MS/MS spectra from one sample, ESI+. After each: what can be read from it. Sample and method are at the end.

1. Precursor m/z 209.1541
84.960 6
95.050 15 C6H7O+
107.087 8 C8H11+
109.066 18
135.082 17
149.062 7
151.114 6
165.128 100 C11H17O+ (loss of C2H4O)
166.133 17
209.157 23
Best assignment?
Tentative composition C13H21O2+. This spectrum alone may not be enough to confirm it. Elutes at 197 s.

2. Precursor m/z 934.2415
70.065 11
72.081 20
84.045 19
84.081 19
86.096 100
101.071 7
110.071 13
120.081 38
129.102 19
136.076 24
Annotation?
Low-mass fragments fit 120.081 C8H10N+, 101.071 C4H9N2O+, 86.096 C5H12N+, 84.081 C5H10N+, 84.045 C4H6NO+, 72.081 C4H10N+, 70.065 C4H8N+. No confident formula. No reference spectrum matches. Elutes at 251 s.

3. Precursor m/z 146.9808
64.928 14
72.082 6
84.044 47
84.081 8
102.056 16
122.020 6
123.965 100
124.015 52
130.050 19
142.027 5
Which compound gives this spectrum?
No confident formula. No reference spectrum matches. Elutes at 242 s.

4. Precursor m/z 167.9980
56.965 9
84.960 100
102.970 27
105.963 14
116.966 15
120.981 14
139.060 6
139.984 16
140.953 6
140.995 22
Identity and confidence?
Likely inorganic or metal-containing ion. Elutes at 86 s.

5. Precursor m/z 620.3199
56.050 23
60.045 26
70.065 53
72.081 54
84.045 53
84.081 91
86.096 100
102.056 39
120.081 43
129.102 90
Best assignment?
Low-mass fragments fit 120.081 C8H10N+, 102.056 C4H8NO2+, 86.096 C5H12N+, 84.081 C5H10N+, 84.045 C4H6NO+, 72.081 C4H10N+, 70.065 C4H8N+, 60.045 C2H6NO+, 56.050 C3H6N+. No confident formula. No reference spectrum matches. Elutes at 189 s.

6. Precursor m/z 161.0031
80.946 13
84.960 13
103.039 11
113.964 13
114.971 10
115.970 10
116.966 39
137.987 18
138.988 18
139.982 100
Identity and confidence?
Likely inorganic or metal-containing ion. Elutes at 125 s.

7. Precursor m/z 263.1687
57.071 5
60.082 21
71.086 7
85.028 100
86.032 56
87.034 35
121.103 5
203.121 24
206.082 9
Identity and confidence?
Tentative composition C12H24NO5+. What was isolated is the M+1 isotope of that ion. Elutes at 145 s.

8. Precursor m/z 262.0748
170.081 100 C8H12NO3+ (loss of C2H4O2S)
171.087 11
174.058 14 C7H12NO2S+ (loss of C3H4O3)
202.053 26 C8H12NO3S+ (loss of C2H4O2)
216.069 36 C9H14NO3S+ (loss of CH2O2)
262.074 16 C10H16NO5S+ precursor
What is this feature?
Tentative composition C10H16NO5S+. Elutes at 164 s.

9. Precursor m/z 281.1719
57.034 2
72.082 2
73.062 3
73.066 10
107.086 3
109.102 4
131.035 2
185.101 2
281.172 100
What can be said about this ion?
Low-mass fragments fit 109.102 C8H13+, 73.066 C4H9O+, 57.034 C3H5O+. No confident formula. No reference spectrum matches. Elutes at 180 s.

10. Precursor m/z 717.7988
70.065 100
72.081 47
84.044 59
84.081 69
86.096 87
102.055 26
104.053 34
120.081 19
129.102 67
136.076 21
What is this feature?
Low-mass fragments fit 120.081 C8H10N+, 102.055 C4H8NO2+, 86.096 C5H12N+, 84.081 C5H10N+, 84.044 C4H6NO+, 72.081 C4H10N+, 70.065 C4H8N+. No confident formula. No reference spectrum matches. Elutes at 188 s.

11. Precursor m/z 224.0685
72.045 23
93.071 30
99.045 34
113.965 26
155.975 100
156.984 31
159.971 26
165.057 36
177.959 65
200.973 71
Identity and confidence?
Low-mass fragments fit 99.045 C5H7O2+, 93.071 C7H9+, 72.045 C3H6NO+. No confident formula. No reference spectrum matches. Elutes at 157 s.

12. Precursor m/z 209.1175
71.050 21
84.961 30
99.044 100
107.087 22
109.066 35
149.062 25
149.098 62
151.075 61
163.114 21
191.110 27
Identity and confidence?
Tentative composition C12H17O3+. Another ion of the same compound would help confirm this. Elutes at 176 s.

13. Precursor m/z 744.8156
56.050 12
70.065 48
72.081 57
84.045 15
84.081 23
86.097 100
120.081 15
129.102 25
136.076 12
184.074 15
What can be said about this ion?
Low-mass fragments fit 120.081 C8H10N+, 86.097 C5H12N+, 84.081 C5H10N+, 84.045 C4H6NO+, 72.081 C4H10N+, 70.065 C4H8N+, 56.050 C3H6N+. No confident formula. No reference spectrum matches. Elutes at 280 s.

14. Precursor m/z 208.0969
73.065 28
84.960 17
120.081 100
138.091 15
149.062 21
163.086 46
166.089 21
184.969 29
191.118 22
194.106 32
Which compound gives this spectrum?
Likely formula C11H13NO3 ([M+H]+, ion C11H14NO3+). Much of the strong signal is not assigned to this ion. Elutes at 145 s.

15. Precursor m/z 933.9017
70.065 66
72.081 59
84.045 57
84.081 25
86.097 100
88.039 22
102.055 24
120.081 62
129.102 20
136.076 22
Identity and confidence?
Low-mass fragments fit 120.081 C8H10N+, 102.055 C4H8NO2+, 88.039 C3H6NO2+, 86.097 C5H12N+, 84.081 C5H10N+, 84.045 C4H6NO+, 72.081 C4H10N+, 70.065 C4H8N+. No confident formula. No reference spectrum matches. Elutes at 244 s.

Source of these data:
Organism or sample type: Mus musculus
Instrument: Q-Exactive
Preparation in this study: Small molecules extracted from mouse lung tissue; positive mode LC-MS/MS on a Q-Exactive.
Run details: treatment: intermittent hypoxia/hypercapnia (IHH); setting: In chamber; medium: high-fat diet; material: lung tissue; genotype: LDLR knockout; method: positive mode LC-MS/MS, Q-Exactive; latitude and longitude as deposited: 32.84 N, 117.26 W; time: 6 weeks
Study: Mouse Lung Tissue Extract
